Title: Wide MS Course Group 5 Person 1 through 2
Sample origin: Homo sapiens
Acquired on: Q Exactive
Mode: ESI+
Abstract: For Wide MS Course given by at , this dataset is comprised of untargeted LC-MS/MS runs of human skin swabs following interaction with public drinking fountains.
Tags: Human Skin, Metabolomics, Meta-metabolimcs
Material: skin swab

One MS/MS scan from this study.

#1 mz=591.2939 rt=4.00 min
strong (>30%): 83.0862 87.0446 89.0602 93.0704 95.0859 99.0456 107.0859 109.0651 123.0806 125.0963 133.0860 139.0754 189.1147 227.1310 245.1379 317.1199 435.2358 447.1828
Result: By mass alone: 109.0651 C7H9O+, 107.0859 C8H11+, 95.0859 C7H11+, 93.0704 C7H9+, 89.0602 C4H9O2+, 87.0446 C4H7O2+, 83.0862 C6H11+. Possible markers: 89.0602 (polyethylene glycol unit).
